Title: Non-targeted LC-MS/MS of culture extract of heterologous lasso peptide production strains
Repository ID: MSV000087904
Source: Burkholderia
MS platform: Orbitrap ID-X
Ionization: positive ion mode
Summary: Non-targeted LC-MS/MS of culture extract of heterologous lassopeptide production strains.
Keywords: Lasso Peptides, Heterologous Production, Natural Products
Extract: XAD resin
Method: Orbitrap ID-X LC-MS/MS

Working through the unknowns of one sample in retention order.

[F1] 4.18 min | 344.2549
{"peak_list": [[72.081,0.491,"C4H10N+"],[86.096,1.000,"C5H12N+"],[93.070,0.157,"C7H9+"],[95.085,0.218,"C7H11+"],[98.060,0.572,"C5H8NO+"],[99.044,0.414,"C5H7O2+"],[107.085,0.270,"C8H11+"],[109.101,0.493,"C8H13+"],[111.080,0.176,"C7H11O+"],[137.096,0.270,"C9H13O+"],[147.117,0.243,"C11H15+"],[157.086,0.197,"C8H13O3+"],[185.165,0.359,"C10H21N2O+"],[210.149,0.196,"C12H20NO2+"],[211.133,0.141,"C12H19O3+"],[228.160,0.229,"C12H22NO3+"],[246.170,0.266,"C12H24NO4+ loss of C5H10N2"],[326.197,0.166]]}
Assignment: Likely formula C17H33N3O4 ([M+H]+, ion C17H34N3O4+). A better scan would help confirm this.

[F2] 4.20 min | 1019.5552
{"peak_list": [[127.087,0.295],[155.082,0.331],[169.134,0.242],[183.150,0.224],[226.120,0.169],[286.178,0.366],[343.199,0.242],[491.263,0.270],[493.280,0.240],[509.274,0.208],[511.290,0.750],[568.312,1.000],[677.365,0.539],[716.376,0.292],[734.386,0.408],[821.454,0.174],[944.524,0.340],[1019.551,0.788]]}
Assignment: Losses from the precursor: C2H5NO2 to 944.524. Low-mass fragments fit 169.134 C9H17N2O+, 155.082 C7H11N2O2+, 127.087 C6H11N2O+. No confident formula. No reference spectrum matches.

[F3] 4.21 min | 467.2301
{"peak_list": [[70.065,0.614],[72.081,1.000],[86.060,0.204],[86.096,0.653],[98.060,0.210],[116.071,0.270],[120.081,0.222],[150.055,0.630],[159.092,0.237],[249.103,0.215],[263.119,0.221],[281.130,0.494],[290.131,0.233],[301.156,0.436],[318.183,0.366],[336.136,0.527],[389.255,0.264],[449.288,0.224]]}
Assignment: Candidate ion formulas, none certain: C25H31N4O5+, score 0.53. The first would be C25H30N4O5 as [M+H]+. If C25H31N4O5+: main product ions: 281.130 C17H17N2O2+, 263.119 C17H15N2O+, 249.103 C16H13N2O+, 159.092 C10H11N2+, 150.055 C8H8NO2+, 120.081 C8H10N+, 116.071 C5H10NO2+, 98.060 C5H8NO+, 86.096 C5H12N+, 86.060 C4H8NO+, 72.081 C4H10N+, 70.065 C4H8N+. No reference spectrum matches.

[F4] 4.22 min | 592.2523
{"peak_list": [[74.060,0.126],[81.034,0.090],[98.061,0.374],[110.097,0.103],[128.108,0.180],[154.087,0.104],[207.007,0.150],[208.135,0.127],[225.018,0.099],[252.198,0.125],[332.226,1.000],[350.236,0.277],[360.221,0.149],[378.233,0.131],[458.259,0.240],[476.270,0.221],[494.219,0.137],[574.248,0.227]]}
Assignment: Low-mass fragments fit 98.061 C5H8NO+, 81.034 C5H5O+, 74.060 C3H8NO+. No confident formula. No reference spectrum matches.

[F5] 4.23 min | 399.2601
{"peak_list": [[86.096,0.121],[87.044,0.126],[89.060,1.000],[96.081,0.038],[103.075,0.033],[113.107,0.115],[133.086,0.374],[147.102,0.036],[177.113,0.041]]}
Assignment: Low-mass fragments fit 113.107 C6H13N2+, 89.060 C4H9O2+, 87.044 C4H7O2+, 86.096 C5H12N+. Commonly read as 89.060 (polyethylene glycol unit), though other structures fit. Candidate ion formulas, none certain: C19H35N4O5+, score 0.13. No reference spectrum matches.

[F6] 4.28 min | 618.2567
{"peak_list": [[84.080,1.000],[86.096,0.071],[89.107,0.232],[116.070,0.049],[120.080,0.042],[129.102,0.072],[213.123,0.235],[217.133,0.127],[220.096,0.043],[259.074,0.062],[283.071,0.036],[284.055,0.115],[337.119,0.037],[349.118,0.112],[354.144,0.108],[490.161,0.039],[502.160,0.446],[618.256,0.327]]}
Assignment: Low-mass fragments fit 89.107 C4H13N2+, 86.096 C5H12N+, 84.080 C5H10N+. Commonly read as 84.080 (lysine or pipecolate immonium), though other structures fit. Candidate ion formulas, none certain: C32H36N5O8+, score 0.17. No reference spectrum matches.

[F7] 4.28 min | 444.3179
{"peak_list": [[70.066,0.130,"C4H8N+"],[72.081,0.083,"C4H10N+"],[86.097,0.533,"C5H12N+"],[87.045,0.080,"C4H7O2+"],[87.100,0.097],[89.060,1.000,"C4H9O2+"],[99.092,0.139],[103.076,0.077,"C5H11O2+"],[116.071,0.074,"C5H10NO2+"],[133.087,0.634],[158.094,0.081],[175.121,0.193],[176.123,0.068],[177.114,0.129,"C11H15NO+•"],[224.130,0.064],[225.134,0.095,"C9H21O6+"],[272.182,0.067],[427.308,0.057]]}
Assignment: Best ion formula, uncertain: C20H46NO9+.

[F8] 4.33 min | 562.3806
{"peak_list": [[84.081,0.106],[86.060,0.061],[86.096,0.090],[87.044,0.177,"C4H7O2+"],[89.060,1.000,"C4H9O2+"],[89.107,0.047],[98.060,0.059],[122.071,0.041],[131.070,0.063,"C6H11O3+"],[133.086,0.602],[136.076,0.069],[150.055,0.053,"C8H8NO2+"],[177.113,0.135,"C8H17O4+"],[221.139,0.045,"C10H21O5+"],[409.295,0.052],[427.305,0.114,"C24H43O6+"],[445.315,0.068,"C24H45O7+"],[562.383,0.075,"C25H56NO12+ (precursor)"]]}
Assignment: Likely formula C25H52O12 ([M+NH4]+, ion C25H56NO12+). Class: Organooxygen compounds. A better scan would help confirm this.
Structure candidates for C25H52O12 [M+NH4]+, most likely first: CC(C)OCCOCCOCCOCCOCCOCCOCCOCCOCCOCCOCCO (4%) | CCOCCOCCOCCOCCOCCOCCOCCOCCOCCOCCOCCOC (4%) | CC(COCCOCCOCCOCCOCCO)OCC(C)OCC(C)OCCOCCOCCO (in silico) (3%) | not listed (89%)

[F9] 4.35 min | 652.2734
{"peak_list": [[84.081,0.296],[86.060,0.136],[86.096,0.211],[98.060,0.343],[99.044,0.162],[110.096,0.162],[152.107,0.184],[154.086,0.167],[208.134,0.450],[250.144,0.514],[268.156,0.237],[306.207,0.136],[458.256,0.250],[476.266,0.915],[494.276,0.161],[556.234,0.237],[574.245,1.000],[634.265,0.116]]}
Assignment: Low-mass fragments fit 154.086 C8H12NO2+, 152.107 C9H14NO+, 110.096 C7H12N+, 99.044 C5H7O2+, 98.060 C5H8NO+, 86.096 C5H12N+, 86.060 C4H8NO+, 84.081 C5H10N+. Commonly read as 86.096 (leucine or isoleucine immonium), 84.081 (lysine or pipecolate immonium), though other structures fit. No confident formula. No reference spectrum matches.

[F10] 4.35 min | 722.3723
{"peak_list": [[86.098,0.053],[116.063,0.046],[116.073,0.333],[169.111,0.037],[169.138,1.000],[173.096,0.249,"C12H13O+"],[197.133,0.138,"C15H17+"],[241.088,0.037],[286.184,0.188,"C7H24N7O5+"],[310.221,0.073],[338.144,0.411],[367.244,0.065],[409.220,0.443],[437.141,0.046,"C17H21N6O8+"],[437.215,0.756,"C19H29N6O6+"],[482.310,0.119],[550.302,0.224],[607.326,0.126,"C32H43N6O6+"]]}
Assignment: Likely formula C33H51N7O11 ([M+H]+, ion C33H52N7O11+). A better scan would help confirm this.

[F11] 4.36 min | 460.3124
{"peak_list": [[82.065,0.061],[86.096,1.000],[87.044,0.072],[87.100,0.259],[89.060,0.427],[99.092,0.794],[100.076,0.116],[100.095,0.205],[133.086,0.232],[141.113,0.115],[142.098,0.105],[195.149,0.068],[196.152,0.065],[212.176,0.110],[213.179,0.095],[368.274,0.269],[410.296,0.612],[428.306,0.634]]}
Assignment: Best ion formula, uncertain: C20H46NO10+. A better scan would help confirm this.

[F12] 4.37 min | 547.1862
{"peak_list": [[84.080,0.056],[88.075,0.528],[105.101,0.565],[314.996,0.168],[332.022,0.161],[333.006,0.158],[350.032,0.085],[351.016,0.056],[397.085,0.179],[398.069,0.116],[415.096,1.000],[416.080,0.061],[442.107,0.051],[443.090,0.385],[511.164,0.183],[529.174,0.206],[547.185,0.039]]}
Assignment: Losses from the precursor: H2O to 529.174, 2 H2O to 511.164. No confident formula. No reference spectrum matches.

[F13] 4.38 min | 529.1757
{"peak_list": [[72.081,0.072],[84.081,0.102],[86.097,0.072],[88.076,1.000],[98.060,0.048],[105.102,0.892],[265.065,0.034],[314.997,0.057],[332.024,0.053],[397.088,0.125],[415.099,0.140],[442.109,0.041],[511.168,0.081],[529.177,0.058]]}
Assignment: Low-mass fragments fit 105.102 C4H13N2O+, 88.076 C4H10NO+, 86.097 C5H12N+, 84.081 C5H10N+, 72.081 C4H10N+. Candidate ion formulas, none certain: C33H25N2O5+, score 0.41; C25H29N4O7S+, score 0.08. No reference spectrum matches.

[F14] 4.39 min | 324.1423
{"peak_list": [[71.049,0.078,"C4H7O+"],[98.060,1.000,"C5H8NO+"],[99.044,0.430,"C5H7O2+"],[99.080,0.235,"C6H11O+"],[121.026,0.096,"C5H6NaO2+"],[126.091,0.892,"C7H12NO+"],[127.075,0.133,"C7H11O2+"],[144.102,0.111,"C7H14NO2+"],[150.091,0.213,"C9H12NO+"],[166.084,0.298,"C7H13NNaO2+"],[178.123,0.397,"C11H16NO+"],[194.079,0.085,"C8H13NNaO3+"],[206.117,0.230,"C12H16NO2+"],[224.128,0.305,"C12H18NO3+"],[242.139,0.877,"C12H20NO4+ loss of C2H3NaO2"],[246.110,0.120,"C12H17NNaO3+ loss of C2H6O3"],[264.121,0.669,"C12H19NNaO4+ loss of C2H4O2"],[324.142,0.988,"C14H23NNaO6+ (precursor)"]]}
Assignment: Best ion formula, uncertain: C14H23NNaO6+.

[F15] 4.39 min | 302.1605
{"peak_list": [[57.034,0.054,"C3H5O+"],[70.065,0.067,"C4H8N+"],[71.049,0.116,"C4H7O+"],[81.033,0.090,"C5H5O+"],[98.060,1.000,"C5H8NO+"],[98.096,0.064,"C6H12N+"],[99.044,0.490,"C5H7O2+"],[99.080,0.228,"C6H11O+"],[108.081,0.076,"C7H10N+"],[111.080,0.054,"C7H11O+"],[126.091,0.812,"C7H12NO+"],[127.075,0.087,"C7H11O2+"],[144.102,0.137,"C7H14NO2+"],[150.091,0.192,"C9H12NO+"],[178.123,0.306,"C11H16NO+"],[206.118,0.128,"C12H16NO2+ loss of C2H8O4"],[224.129,0.193,"C12H18NO3+ loss of C2H6O3"],[242.139,0.477,"C12H20NO4+ loss of C2H4O2"]]}
Assignment: Likely formula C14H23NO6 ([M+H]+, ion C14H24NO6+).

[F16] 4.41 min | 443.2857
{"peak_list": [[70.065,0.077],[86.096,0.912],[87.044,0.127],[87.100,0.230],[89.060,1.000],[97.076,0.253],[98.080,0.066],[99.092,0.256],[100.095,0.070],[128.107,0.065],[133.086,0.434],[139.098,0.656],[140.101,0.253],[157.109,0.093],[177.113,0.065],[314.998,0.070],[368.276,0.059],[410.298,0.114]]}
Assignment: Low-mass fragments fit 128.107 C7H14NO+, 99.092 C5H11N2+, 97.076 C5H9N2+, 89.060 C4H9O2+, 87.044 C4H7O2+, 86.096 C5H12N+, 70.065 C4H8N+. Commonly read as 89.060 (polyethylene glycol unit), 86.096 (leucine or isoleucine immonium), though other structures fit. No confident formula. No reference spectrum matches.

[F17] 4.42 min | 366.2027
{"peak_list": [[86.096,0.339,"C5H12N+"],[87.055,0.105,"C3H7N2O+"],[120.081,0.189,"C8H10N+"],[128.107,0.044,"C7H14NO+"],[166.086,0.088,"C9H12NO2+"],[173.129,1.000,"C8H17N2O2+"],[201.124,0.039]]}
Assignment: [M+H]+ of C18H27N3O5; a weak lead is Ser-Leu-Phe, CC(C)CC(NC(=O)C(N)CO)C(=O)NC(Cc1ccccc1)C(=O)O or something close to it.
Structure candidates for C18H27N3O5 [M+H]+, most likely first: Ser-Leu-Phe, CC(C)CC(NC(=O)C(N)CO)C(=O)NC(Cc1ccccc1)C(=O)O (26%) | Ser-Ile-Phe, CCC(C)C(NC(=O)C(N)CO)C(=O)NC(Cc1ccccc1)C(=O)O (7%) | not listed (67%)

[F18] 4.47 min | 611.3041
{"peak_list": [[84.081,0.039],[86.096,0.065,"C5H12N+"],[102.055,0.035],[127.087,0.097,"C6H11N2O+"],[132.102,0.065,"C6H14NO2+"],[155.081,0.422,"C7H11N2O2+"],[159.076,0.066,"C6H11N2O3+"],[187.071,0.089,"C7H11N2O4+"],[197.129,0.090,"C10H17N2O2+"],[243.134,0.256,"C11H19N2O4+"],[256.129,0.117,"C11H18N3O4+"],[261.144,0.038],[284.124,0.738,"C12H18N3O5+"],[302.135,0.073,"C12H20N3O6+"],[318.166,0.054,"C13H24N3O6+"],[369.213,0.043],[397.208,0.045],[415.219,1.000,"C18H31N4O7+"]]}
Assignment: Likely formula C27H42N6O10 ([M+H]+, ion C27H43N6O10+).

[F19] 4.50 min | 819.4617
{"peak_list": [[116.071,0.079,"C5H10NO2+"],[169.134,0.202,"C9H17N2O+"],[197.129,0.049,"C10H17N2O2+"],[213.124,1.000,"C10H17N2O3+"],[292.130,0.071],[296.198,0.035],[310.141,0.068],[381.214,0.181],[409.210,0.315],[480.282,0.077],[508.277,0.361],[607.345,0.124]]}
Assignment: Best ion formula, uncertain: C39H63N8O11+.

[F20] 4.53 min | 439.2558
{"peak_list": [[70.065,0.220,"C4H8N+"],[72.081,0.534,"C4H10N+"],[86.096,0.041,"C5H12N+"],[116.070,1.000,"C5H10NO2+"],[197.129,0.068,"C10H17N2O2+"],[215.139,0.050,"C10H19N2O3+"]]}
Assignment: Likely formula C21H34N4O6 ([M+H]+, ion C21H35N4O6+).

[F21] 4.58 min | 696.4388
{"peak_list": [[84.081,0.101],[86.060,0.079],[86.096,0.077],[87.044,0.170,"C4H7O2+"],[89.060,1.000,"C4H9O2+"],[89.107,0.036],[98.060,0.039],[116.071,0.031],[122.071,0.042],[131.070,0.050,"C6H11O3+"],[133.086,0.572],[177.113,0.111,"C8H17O4+"],[213.124,0.035],[221.140,0.034],[679.412,0.030]]}
Assignment: Likely HO-PEG15-OH, OCCOCCOCCOCCOCCOCCOCCOCCOCCOCCOCCOCCOCCOCCOCCO (C30H62O16, [M+NH4]+).
Structure candidates for C30H62O16 [M+NH4]+, most likely first: HO-PEG15-OH, OCCOCCOCCOCCOCCOCCOCCOCCOCCOCCOCCOCCOCCOCCOCCO (86%) | not listed (14%)

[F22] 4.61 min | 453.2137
{"peak_list": [[70.065,0.139,"C4H8N+"],[72.081,0.166,"C4H10N+"],[86.096,0.065,"C5H12N+"],[116.071,0.054,"C5H10NO2+"],[130.065,0.164,"C9H8N+"],[132.081,0.058,"C9H10N+"],[144.081,0.092,"C10H10N+"],[150.055,1.000,"C8H8NO2+"],[152.071,0.171,"C8H10NO2+"],[159.092,0.235,"C10H11N2+"],[170.060,0.043,"C11H8NO+"],[185.071,0.060,"C11H9N2O+"],[213.124,0.244,"C10H17N2O3+"],[263.119,0.087,"C17H15N2O+"],[281.129,0.364,"C17H17N2O2+"],[287.140,0.474,"C16H19N2O3+"],[304.166,0.394,"C16H22N3O3+"],[336.134,0.051,"C19H18N3O3+"]]}
Assignment: Best ion formula, uncertain: C24H29N4O5+.

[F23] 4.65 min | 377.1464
{"peak_list": [[70.065,0.388,"C4H8N+"],[71.068,0.088],[86.096,0.053,"C5H12N+"],[183.149,0.113],[184.153,0.111],[186.103,0.108,"C11H12N3+"],[214.098,0.092,"C12H12N3O+"],[217.097,0.152,"C12H13N2O2+"],[228.089,0.116,"C13H12N2O2+•"],[229.097,0.441,"C13H13N2O2+"],[239.082,0.067,"C14H11N2O2+"],[244.096,0.214,"C12H12N4O2+•"],[257.103,1.000],[282.088,0.099,"C15H12N3O3+ loss of C2H9NO3"],[299.090,0.044],[300.098,0.109,"C15H14N3O4+ loss of C2H7NO2"],[317.114,0.051,"C16H17N2O5+ loss of CH4N2O"],[360.119,0.291,"C17H18N3O6+ loss of NH3"]]}
Assignment: Likely Riboflavin, Cc1cc2nc3c(=O)[nH]c(=O)nc-3n(CC(O)C(O)C(O)CO)c2cc1C (C17H20N4O6, [M+H]+).
Structure candidates for C17H20N4O6 [M+H]+, most likely first: Riboflavin, Cc1cc2nc3c(=O)[nH]c(=O)nc-3n(CC(O)C(O)C(O)CO)c2cc1C (80%) | not listed (20%)

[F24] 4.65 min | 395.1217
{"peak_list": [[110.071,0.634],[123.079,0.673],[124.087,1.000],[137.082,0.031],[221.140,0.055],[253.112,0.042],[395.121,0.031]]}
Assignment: Candidate ion formulas, none certain: C17H23N4O3S2+, score 0.57. The first would be C17H22N4O3S2 as [M+H]+. If C17H23N4O3S2+: fragments: 253.112 C11H17N4OS+, 124.087 C6H10N3+, 110.071 C5H8N3+. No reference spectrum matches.

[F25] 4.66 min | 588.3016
{"peak_list": [[86.096,0.107,"C5H12N+"],[98.060,0.311,"C5H8NO+"],[99.044,0.088,"C5H7O2+"],[110.096,0.096,"C7H12N+"],[128.107,0.084,"C7H14NO+"],[135.080,0.092,"C9H11O+"],[154.086,0.200,"C8H12NO2+"],[201.123,0.314,"C9H17N2O3+"],[208.133,0.302,"C12H18NO2+"],[229.118,0.144,"C10H17N2O4+"],[250.144,0.126,"C14H20NO3+"],[251.151,0.078,"C12H19N4O2+"],[268.154,0.234,"C14H22NO4+"],[348.216,0.088,"C20H30NO4+"],[358.160,0.132,"C15H24N3O7+"],[492.258,0.280,"C26H38NO8+ loss of C3H4N4"],[510.269,1.000,"C24H38N4O8+•"],[570.291,0.114,"C29H40N5O7+ loss of H2O"]]}
Assignment: Likely formula C29H41N5O8 ([M+H]+, ion C29H42N5O8+). Class: Polypeptides. A better scan would help confirm this.
Structure candidates for C29H41N5O8 [M+H]+, most likely first: CC(C)C(NC(=O)C(CCC(=O)O)NC(=O)C1CCCN1C(=O)C(Cc1ccccc1)NC(=O)C1CCCN1)C(=O)O (in silico) (14%) | not listed (86%)
